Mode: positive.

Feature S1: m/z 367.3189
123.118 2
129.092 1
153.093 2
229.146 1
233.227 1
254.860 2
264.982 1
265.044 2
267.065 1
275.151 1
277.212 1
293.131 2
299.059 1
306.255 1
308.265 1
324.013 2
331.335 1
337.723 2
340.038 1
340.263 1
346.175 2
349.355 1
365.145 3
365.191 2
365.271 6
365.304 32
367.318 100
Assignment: Ion formula probably C21H44NaO3+. This scan alone may not settle the call. Retention time: 11.2 min.

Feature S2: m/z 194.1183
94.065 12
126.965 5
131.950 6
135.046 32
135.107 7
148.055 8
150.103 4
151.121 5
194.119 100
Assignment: Ion formula probably C11H16NO2+. Retention time: 11.2 min.
Possible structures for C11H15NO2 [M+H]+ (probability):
- 1,3-Benzodioxolylbutanamine, CCC(N)Cc1ccc2c(c1)OCO2 (12%)
- none of these (88%)
Peak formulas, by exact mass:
- 194.119 precursor
- 135.046 C8H7O2+ loss of C3H9N
- 94.065 C6H8N+

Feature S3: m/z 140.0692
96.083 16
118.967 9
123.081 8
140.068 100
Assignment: Ion formula probably C5H11NNaO2+. Another ion of the same compound would help confirm this. Retention time: 11.2 min.

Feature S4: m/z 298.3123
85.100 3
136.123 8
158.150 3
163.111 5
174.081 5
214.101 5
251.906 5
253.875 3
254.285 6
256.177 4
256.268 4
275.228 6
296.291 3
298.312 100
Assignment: The ion is C19H40NO+. This scan alone may not settle the call. Retention time: 11.3 min.

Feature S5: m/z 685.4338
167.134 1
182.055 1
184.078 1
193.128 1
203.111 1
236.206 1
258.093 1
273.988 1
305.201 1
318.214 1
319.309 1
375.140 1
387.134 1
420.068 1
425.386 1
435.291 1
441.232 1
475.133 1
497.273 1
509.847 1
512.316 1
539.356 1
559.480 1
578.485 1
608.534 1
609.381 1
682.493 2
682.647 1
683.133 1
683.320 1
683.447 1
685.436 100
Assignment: Ion formula probably C42H63NaO4P+. Another ion of the same compound would help confirm this. Retention time: 11.3 min.

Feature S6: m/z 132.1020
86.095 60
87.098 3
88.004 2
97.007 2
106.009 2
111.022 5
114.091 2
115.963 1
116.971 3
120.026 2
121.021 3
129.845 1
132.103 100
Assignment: C6H14NO2+; most likely C6H13NO2 as [M+H]+. No structure assigned. This scan alone may not settle the call. Retention time: 11.3 min.
Possible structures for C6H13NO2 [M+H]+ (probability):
- Leucine, CC(C)CC(N)C(=O)O (39%)
- Isoleucine, CCC(C)C(N)C(=O)O (11%)
- none of these (50%)
Peak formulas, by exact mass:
- 132.103 precursor
- 86.095 C5H12N+ loss of CH2O2

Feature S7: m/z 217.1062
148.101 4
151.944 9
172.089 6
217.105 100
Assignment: Likely inorganic or metal-containing ion. This scan alone may not settle the call. Retention time: 11.4 min.

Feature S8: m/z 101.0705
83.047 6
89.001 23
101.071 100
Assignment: Ion formula probably C4H9N2O+. This scan alone may not settle the call. Retention time: 11.5 min.

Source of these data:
Organism: Mus musculus
MS platform: maXis
Preparation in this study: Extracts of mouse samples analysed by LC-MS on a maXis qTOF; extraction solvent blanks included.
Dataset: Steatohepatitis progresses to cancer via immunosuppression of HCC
